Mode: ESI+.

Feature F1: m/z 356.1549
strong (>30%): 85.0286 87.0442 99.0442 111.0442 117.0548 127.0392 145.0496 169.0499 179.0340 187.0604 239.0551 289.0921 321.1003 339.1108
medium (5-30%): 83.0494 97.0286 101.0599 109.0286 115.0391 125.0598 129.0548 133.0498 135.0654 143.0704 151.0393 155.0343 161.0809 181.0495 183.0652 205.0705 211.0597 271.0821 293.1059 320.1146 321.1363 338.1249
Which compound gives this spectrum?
C13H26NO10+; most likely C13H22O10 as [M+NH4]+. No structure assigned. (p = 0.88). RT 2.4 min.
Peaks:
  m/z 289.0921 C12H17O8+ (CH9NO2 lost)
  m/z 271.0821 C12H15O7+ (CH11NO3 lost)
  m/z 239.0551 C11H11O6+
  m/z 211.0597 C10H11O5+
  m/z 205.0705 C8H13O6+
  m/z 187.0604 C8H11O5+
  m/z 183.0652 C9H11O4+
  m/z 181.0495 C9H9O4+
  m/z 179.0340 C9H7O4+
  m/z 169.0499 C8H9O4+
  m/z 161.0809 C7H13O4+
  m/z 155.0343 C7H7O4+
  m/z 151.0393 C8H7O3+
  m/z 145.0496 C6H9O4+
  m/z 143.0704 C7H11O3+
  m/z 135.0654 C5H11O4+
  m/z 133.0498 C5H9O4+
  m/z 129.0548 C6H9O3+
  m/z 127.0392 C6H7O3+
  m/z 125.0598 C7H9O2+
  m/z 117.0548 C5H9O3+
  m/z 115.0391 C5H7O3+
  m/z 111.0442 C6H7O2+
  m/z 109.0286 C6H5O2+
  m/z 101.0599 C5H9O2+
  m/z 99.0442 C5H7O2+
  m/z 97.0286 C5H5O2+
  m/z 87.0442 C4H7O2+
  m/z 85.0286 C4H5O2+
  m/z 83.0494 C5H7O+

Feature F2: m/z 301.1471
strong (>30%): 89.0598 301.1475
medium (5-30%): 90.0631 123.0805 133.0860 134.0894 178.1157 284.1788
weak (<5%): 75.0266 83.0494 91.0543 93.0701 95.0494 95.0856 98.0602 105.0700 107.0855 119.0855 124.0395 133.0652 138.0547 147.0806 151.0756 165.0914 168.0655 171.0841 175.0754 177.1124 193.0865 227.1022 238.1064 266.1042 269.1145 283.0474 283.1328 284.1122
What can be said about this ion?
Low-mass fragments fit 151.0756 C9H11O2+, 123.0805 C8H11O+, 119.0855 C9H11+, 107.0855 C8H11+, 105.0700 C8H9+, 95.0856 C7H11+, 93.0701 C7H9+, 89.0598 C4H9O2+. No formula scored well. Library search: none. RT 2.4 min.

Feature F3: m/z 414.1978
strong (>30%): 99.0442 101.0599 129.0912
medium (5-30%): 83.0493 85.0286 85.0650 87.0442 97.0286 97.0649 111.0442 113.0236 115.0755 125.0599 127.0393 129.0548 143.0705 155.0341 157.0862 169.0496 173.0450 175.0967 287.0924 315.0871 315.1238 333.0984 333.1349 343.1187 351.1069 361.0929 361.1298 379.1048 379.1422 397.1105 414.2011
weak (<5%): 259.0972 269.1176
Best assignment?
Best ion formula, uncertain: C16H32NO11+. (p = 0.88). RT 2.4 min.
Peaks:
  m/z 414.2011 C16H32NO11+ (precursor)
  m/z 175.0967 C8H15O4+
  m/z 173.0450 C7H9O5+
  m/z 169.0496 C8H9O4+
  m/z 157.0862 C8H13O3+
  m/z 155.0341 C7H7O4+
  m/z 143.0705 C7H11O3+
  m/z 129.0912 C7H13O2+
  m/z 129.0548 C6H9O3+
  m/z 127.0393 C6H7O3+
  m/z 125.0599 C7H9O2+
  m/z 115.0755 C6H11O2+
  m/z 113.0236 C5H5O3+
  m/z 111.0442 C6H7O2+
  m/z 101.0599 C5H9O2+
  m/z 99.0442 C5H7O2+
  m/z 97.0649 C6H9O+
  m/z 97.0286 C5H5O2+
  m/z 87.0442 C4H7O2+
  m/z 85.0650 C5H9O+
  m/z 85.0286 C4H5O2+
  m/z 83.0493 C5H7O+

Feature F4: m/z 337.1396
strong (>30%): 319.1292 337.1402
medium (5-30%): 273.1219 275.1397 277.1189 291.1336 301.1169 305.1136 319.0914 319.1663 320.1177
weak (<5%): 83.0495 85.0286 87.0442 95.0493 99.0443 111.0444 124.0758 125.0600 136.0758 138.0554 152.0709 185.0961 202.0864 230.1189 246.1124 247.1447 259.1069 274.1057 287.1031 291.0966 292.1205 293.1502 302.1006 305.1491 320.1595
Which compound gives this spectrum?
C16H21N2O6+; most likely C16H20N2O6 as [M+H]+. No structure assigned. (p = 0.77). RT 2.5 min.
Peaks:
  m/z 337.1402 C16H21N2O6+ (precursor)
  m/z 319.1292 C16H19N2O5+ (H2O lost)
  m/z 305.1136 C15H17N2O5+ (CH4O lost)
  m/z 293.1502 C15H21N2O4+ (CO2 lost)
  m/z 291.1336 C15H19N2O4+ (CH2O2 lost)
  m/z 287.1031 C15H15N2O4+ (CH6O2 lost)
  m/z 277.1189 C14H17N2O4+ (C2H4O2 lost)
  m/z 275.1397 C15H19N2O3+ (CH2O3 lost)
  m/z 273.1219 C12H19NO6+•
  m/z 247.1447 C14H19N2O2+ (C2H2O4 lost)
  m/z 246.1124 C14H16NO3+ (C2H5NO3 lost)
  m/z 202.0864 C12H12NO2+
  m/z 185.0961 C13H13O+
  m/z 152.0709 C8H10NO2+
  m/z 138.0554 C7H8NO2+
  m/z 136.0758 C8H10NO+
  m/z 125.0600 C7H9O2+
  m/z 124.0758 C7H10NO+
  m/z 111.0444 C6H7O2+
  m/z 99.0443 C5H7O2+
  m/z 95.0493 C6H7O+
  m/z 87.0442 C4H7O2+
  m/z 85.0286 C4H5O2+
  m/z 83.0495 C5H7O+

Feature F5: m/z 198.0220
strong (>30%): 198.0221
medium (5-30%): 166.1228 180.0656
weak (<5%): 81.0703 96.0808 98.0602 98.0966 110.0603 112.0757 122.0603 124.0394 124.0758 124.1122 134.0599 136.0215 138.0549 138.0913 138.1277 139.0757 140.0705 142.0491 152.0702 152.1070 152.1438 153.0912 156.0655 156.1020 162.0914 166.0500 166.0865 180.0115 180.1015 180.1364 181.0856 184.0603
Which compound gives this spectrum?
Low-mass fragments fit 138.0549 C7H8NO2+, 134.0599 C8H8NO+, 124.0394 C6H6NO2+, 122.0603 C7H8NO+, 110.0603 C6H8NO+. No formula scored well. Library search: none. RT 2.5 min.

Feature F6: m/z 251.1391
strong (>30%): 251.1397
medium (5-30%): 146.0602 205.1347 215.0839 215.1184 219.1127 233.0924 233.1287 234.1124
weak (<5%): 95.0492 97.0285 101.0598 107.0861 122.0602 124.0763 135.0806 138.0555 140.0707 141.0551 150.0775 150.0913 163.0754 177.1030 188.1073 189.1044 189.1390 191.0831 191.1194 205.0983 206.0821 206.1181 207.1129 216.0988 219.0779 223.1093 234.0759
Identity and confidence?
C13H19N2O3+; most likely C13H18N2O3 as [M+H]+. No structure assigned. (p = 0.75). RT 2.5 min.
Peaks:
  m/z 251.1397 C13H19N2O3+ (precursor)
  m/z 234.1124 C13H16NO3+ (NH3 lost)
  m/z 233.1287 C13H17N2O2+ (H2O lost)
  m/z 219.1127 C12H15N2O2+ (CH4O lost)
  m/z 215.1184 C13H15N2O+ (2 H2O lost)
  m/z 207.1129 C11H15N2O2+ (C2H4O lost)
  m/z 206.1181 C12H16NO2+ (CH3NO lost)
  m/z 206.0821 C11H12NO3+ (C2H7N lost)
  m/z 205.1347 C12H17N2O+ (CH2O2 lost)
  m/z 205.0983 C11H13N2O2+ (C2H6O lost)
  m/z 189.1390 C12H17N2+ (CH2O3 lost)
  m/z 188.1073 C12H14NO+ (CH5NO2 lost)
  m/z 177.1030 C10H13N2O+ (C3H6O2 lost)
  m/z 163.0754 C10H11O2+ (C3H8N2O lost)
  m/z 150.0913 C9H12NO+
  m/z 146.0602 C9H8NO+
  m/z 141.0551 C7H9O3+
  m/z 140.0707 C7H10NO2+
  m/z 138.0555 C7H8NO2+
  m/z 135.0806 C9H11O+
  m/z 124.0763 C7H10NO+
  m/z 122.0602 C7H8NO+
  m/z 107.0861 C8H11+
  m/z 101.0598 C5H9O2+
  m/z 97.0285 C5H5O2+
  m/z 95.0492 C6H7O+

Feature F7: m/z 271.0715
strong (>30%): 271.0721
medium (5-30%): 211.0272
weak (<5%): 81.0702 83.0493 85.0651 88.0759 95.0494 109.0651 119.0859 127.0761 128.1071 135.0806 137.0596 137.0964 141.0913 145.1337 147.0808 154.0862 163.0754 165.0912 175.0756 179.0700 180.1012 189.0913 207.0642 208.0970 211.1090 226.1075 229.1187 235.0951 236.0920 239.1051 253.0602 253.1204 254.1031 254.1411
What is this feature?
Mass differences fit H2O to 253.0602. Ranked ion formulas (unconfirmed): C14H11N2O4+ 0.93. The first would be C14H10N2O4 as [M+H]+. Assuming C14H11N2O4+: fragment formulas: 253.0602 C14H9N2O3+, 175.0756 C11H11O2+, 95.0494 C6H7O+. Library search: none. RT 2.5 min.

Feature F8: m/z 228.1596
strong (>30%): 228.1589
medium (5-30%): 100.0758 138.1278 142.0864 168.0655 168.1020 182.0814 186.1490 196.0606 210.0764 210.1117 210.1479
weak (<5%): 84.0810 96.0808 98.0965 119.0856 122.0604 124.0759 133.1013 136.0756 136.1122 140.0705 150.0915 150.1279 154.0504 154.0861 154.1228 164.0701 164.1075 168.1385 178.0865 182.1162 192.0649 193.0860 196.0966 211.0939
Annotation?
C12H22NO3+; most likely C12H21NO3 as [M+H]+. No structure assigned. (p = 0.83). RT 2.5 min.
Peaks:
  m/z 228.1589 C12H22NO3+ (precursor)
  m/z 186.1490 C10H20NO2+ (C2H2O lost)
  m/z 168.1385 C10H18NO+ (C2H4O2 lost)
  m/z 168.1020 C9H14NO2+ (C3H8O lost)
  m/z 164.1075 C10H14NO+ (C2H8O2 lost)
  m/z 154.1228 C9H16NO+ (C3H6O2 lost)
  m/z 154.0861 C8H12NO2+ (C4H10O lost)
  m/z 150.1279 C10H16N+ (C2H6O3 lost)
  m/z 150.0915 C9H12NO+ (C3H10O2 lost)
  m/z 142.0864 C7H12NO2+ (C5H10O lost)
  m/z 140.0705 C7H10NO2+ (C5H12O lost)
  m/z 138.1278 C9H16N+ (C3H6O3 lost)
  m/z 136.1122 C9H14N+ (C3H8O3 lost)
  m/z 124.0759 C7H10NO+
  m/z 122.0604 C7H8NO+
  m/z 119.0856 C9H11+
  m/z 100.0758 C5H10NO+
  m/z 98.0965 C6H12N+
  m/z 96.0808 C6H10N+
  m/z 84.0810 C5H10N+

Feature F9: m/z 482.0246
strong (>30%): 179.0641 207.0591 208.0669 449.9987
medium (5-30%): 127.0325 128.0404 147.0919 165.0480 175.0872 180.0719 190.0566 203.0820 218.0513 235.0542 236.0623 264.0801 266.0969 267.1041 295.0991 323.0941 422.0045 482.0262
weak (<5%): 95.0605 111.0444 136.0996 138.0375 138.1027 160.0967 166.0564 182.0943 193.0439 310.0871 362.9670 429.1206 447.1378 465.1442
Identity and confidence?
Mass differences fit CH4O to 449.9987. Low-mass fragments fit 147.0919 C9H11N2+. No formula scored well. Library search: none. RT 2.6 min.

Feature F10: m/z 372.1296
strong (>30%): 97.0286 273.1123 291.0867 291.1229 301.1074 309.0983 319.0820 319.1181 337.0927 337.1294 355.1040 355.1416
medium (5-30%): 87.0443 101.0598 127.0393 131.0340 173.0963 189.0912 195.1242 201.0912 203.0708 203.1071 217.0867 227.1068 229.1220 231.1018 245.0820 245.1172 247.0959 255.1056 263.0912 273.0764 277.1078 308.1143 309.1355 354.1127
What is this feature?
Ion formula C16H22NO9+; adduct and structure open. (p = 1.00). RT 2.6 min.
Peaks:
  m/z 337.0927 C16H17O8+ (H2O + NH3 lost)
  m/z 319.0820 C16H15O7+ (2 H2O + NH3 lost)
  m/z 291.0867 C15H15O6+ (CH7NO3 lost)
  m/z 277.1078 C15H17O5+ (CH5NO4 lost)
  m/z 273.0764 C15H13O5+ (CH9NO4 lost)
  m/z 263.0912 C14H15O5+
  m/z 247.0959 C14H15O4+
  m/z 245.1172 C15H17O3+
  m/z 245.0820 C14H13O4+
  m/z 231.1018 C14H15O3+
  m/z 229.1220 C15H17O2+
  m/z 227.1068 C15H15O2+
  m/z 217.0867 C13H13O3+
  m/z 203.1071 C13H15O2+
  m/z 203.0708 C12H11O3+
  m/z 201.0912 C13H13O2+
  m/z 189.0912 C12H13O2+
  m/z 173.0963 C12H13O+
  m/z 131.0340 C5H7O4+
  m/z 127.0393 C6H7O3+
  m/z 101.0598 C5H9O2+
  m/z 97.0286 C5H5O2+
  m/z 87.0443 C4H7O2+

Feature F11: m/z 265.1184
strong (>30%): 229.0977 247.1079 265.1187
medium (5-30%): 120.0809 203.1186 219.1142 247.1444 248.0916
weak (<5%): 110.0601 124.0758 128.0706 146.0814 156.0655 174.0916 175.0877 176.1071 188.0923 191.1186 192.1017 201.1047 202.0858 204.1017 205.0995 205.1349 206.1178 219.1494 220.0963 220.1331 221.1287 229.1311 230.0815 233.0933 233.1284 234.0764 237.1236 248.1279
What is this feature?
C13H17N2O4+; most likely C13H16N2O4 as [M+H]+. No structure assigned. (p = 0.70). RT 2.7 min.
Peaks:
  m/z 265.1187 C13H17N2O4+ (precursor)
  m/z 248.0916 C13H14NO4+ (NH3 lost)
  m/z 247.1079 C13H15N2O3+ (H2O lost)
  m/z 237.1236 C12H17N2O3+ (CO lost)
  m/z 229.0977 C13H13N2O2+ (2 H2O lost)
  m/z 220.0963 C12H14NO3+ (CH3NO lost)
  m/z 203.1186 C12H15N2O+ (CH2O3 lost)
  m/z 188.0923 C8H14NO4+ (C5H3N lost)
  m/z 120.0809 C8H10N+

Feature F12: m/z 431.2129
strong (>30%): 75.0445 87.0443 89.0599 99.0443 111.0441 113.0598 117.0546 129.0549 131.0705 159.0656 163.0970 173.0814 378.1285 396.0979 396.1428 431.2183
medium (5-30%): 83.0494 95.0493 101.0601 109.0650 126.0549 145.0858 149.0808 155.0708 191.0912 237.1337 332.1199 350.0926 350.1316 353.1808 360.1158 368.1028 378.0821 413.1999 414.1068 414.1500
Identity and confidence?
Low-mass fragments fit 173.0814 C8H13O4+, 163.0970 C7H15O4+, 159.0656 C7H11O4+, 155.0708 C8H11O3+, 149.0808 C6H13O4+, 131.0705 C6H11O3+, 129.0549 C6H9O3+, 126.0549 C6H8NO2+, 117.0546 C5H9O3+, 113.0598 C6H9O2+, 111.0441 C6H7O2+, 109.0650 C7H9O+, 101.0601 C5H9O2+, 99.0443 C5H7O2+, 95.0493 C6H7O+, 89.0599 C4H9O2+, 87.0443 C4H7O2+, 83.0494 C5H7O+, 75.0445 C3H7O2+. No formula scored well. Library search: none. RT 2.7 min.

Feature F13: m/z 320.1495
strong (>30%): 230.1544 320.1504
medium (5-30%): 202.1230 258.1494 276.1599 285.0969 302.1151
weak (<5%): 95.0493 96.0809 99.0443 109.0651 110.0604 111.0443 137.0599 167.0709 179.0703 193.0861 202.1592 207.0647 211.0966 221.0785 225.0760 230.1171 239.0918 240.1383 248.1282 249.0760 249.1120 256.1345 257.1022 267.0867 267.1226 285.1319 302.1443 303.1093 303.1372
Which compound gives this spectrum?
C17H22NO5+; most likely C17H21NO5 as [M+H]+. No structure assigned. (p = 0.87). RT 2.7 min.
Peaks:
  m/z 320.1504 C17H22NO5+ (precursor)
  m/z 302.1151 C17H18O5+•
  m/z 276.1599 C16H22NO3+ (CO2 lost)
  m/z 258.1494 C16H20NO2+ (CH2O3 lost)
  m/z 240.1383 C16H18NO+ (CH4O4 lost)
  m/z 239.0918 C12H15O5+ (C5H7N lost)
  m/z 230.1544 C15H20NO+ (C2H2O4 lost)
  m/z 202.1592 C14H20N+
  m/z 202.1230 C13H16NO+
  m/z 96.0809 C6H10N+

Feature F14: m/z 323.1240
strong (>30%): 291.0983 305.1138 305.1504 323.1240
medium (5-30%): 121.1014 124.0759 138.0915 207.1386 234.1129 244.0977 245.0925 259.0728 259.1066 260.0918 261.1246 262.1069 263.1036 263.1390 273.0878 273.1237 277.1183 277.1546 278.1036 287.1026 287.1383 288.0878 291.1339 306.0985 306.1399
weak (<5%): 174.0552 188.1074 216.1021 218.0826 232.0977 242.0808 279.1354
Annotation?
Best ion formula, uncertain: C15H19N2O6+. (p = 0.53). RT 2.8 min.
Peaks:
  m/z 323.1240 C15H19N2O6+ (precursor)
  m/z 305.1138 C15H17N2O5+ (H2O lost)
  m/z 291.0983 C14H15N2O5+ (CH4O lost)
  m/z 288.0878 C15H14NO5+ (H2O + NH3 lost)
  m/z 287.1026 C15H15N2O4+ (2 H2O lost)
  m/z 278.1036 C14H16NO5+ (CH3NO lost)
  m/z 277.1183 C14H17N2O4+ (CH2O2 lost)
  m/z 273.0878 C14H13N2O4+ (CH6O2 lost)
  m/z 263.1036 C13H15N2O4+ (C2H4O2 lost)
  m/z 262.1069 C14H16NO4+ (CH3NO2 lost)
  m/z 261.1246 C14H17N2O3+ (CH2O3 lost)
  m/z 260.0918 C14H14NO4+ (CH5NO2 lost)
  m/z 245.0925 C13H13N2O3+ (C2H6O3 lost)
  m/z 244.0977 C14H14NO3+ (CH5NO3 lost)
  m/z 242.0808 C14H12NO3+ (CH7NO3 lost)
  m/z 234.1129 C13H16NO3+ (C2H3NO3 lost)
  m/z 232.0977 C13H14NO3+ (C2H5NO3 lost)
  m/z 216.1021 C13H14NO2+
  m/z 207.1386 C13H19O2+
  m/z 188.1074 C12H14NO+
  m/z 174.0552 C10H8NO2+
  m/z 138.0915 C8H12NO+
  m/z 124.0759 C7H10NO+
  m/z 121.1014 C9H13+

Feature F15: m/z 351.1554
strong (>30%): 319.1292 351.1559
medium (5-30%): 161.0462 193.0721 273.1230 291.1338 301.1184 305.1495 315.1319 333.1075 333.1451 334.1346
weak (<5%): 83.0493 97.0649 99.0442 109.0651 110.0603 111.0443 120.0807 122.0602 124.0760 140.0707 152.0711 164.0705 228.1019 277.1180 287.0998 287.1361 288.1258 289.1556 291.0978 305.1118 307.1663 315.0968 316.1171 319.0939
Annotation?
C17H23N2O6+; most likely C17H22N2O6 as [M+H]+. No structure assigned. (p = 0.85). RT 2.8 min.
Peaks:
  m/z 351.1559 C17H23N2O6+ (precursor)
  m/z 333.1451 C17H21N2O5+ (H2O lost)
  m/z 319.1292 C16H19N2O5+ (CH4O lost)
  m/z 307.1663 C16H23N2O4+ (CO2 lost)
  m/z 305.1495 C16H21N2O4+ (CH2O2 lost)
  m/z 301.1184 C16H17N2O4+ (CH6O2 lost)
  m/z 291.1338 C15H19N2O4+ (C2H4O2 lost)
  m/z 291.0978 C14H15N2O5+ (C3H8O lost)
  m/z 289.1556 C16H21N2O3+ (CH2O3 lost)
  m/z 287.1361 C13H21NO6+•
  m/z 277.1180 C14H17N2O4+ (C3H6O2 lost)
  m/z 273.1230 C15H17N2O3+ (C2H6O3 lost)
  m/z 228.1019 C14H14NO2+
  m/z 164.0705 C9H10NO2+
  m/z 152.0711 C8H10NO2+
  m/z 140.0707 C7H10NO2+
  m/z 124.0760 C7H10NO+
  m/z 122.0602 C7H8NO+
  m/z 120.0807 C8H10N+
  m/z 111.0443 C6H7O2+
  m/z 110.0603 C6H8NO+
  m/z 109.0651 C7H9O+
  m/z 99.0442 C5H7O2+
  m/z 97.0649 C6H9O+
  m/z 83.0493 C5H7O+
Structure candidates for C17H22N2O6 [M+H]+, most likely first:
  NC1C2C(CC(=O)O)OCC=C3CN4CCC1(C(=O)C(=O)O)C4CC32 0.12
  none of these 0.88

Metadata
Source given for the study: Ocean Environmental Samples
Instrument: Q Exactive
Run details: method: Q Exactive LC-MS
Data set: 220420 PlumesBlooms EnvMetabOrbi
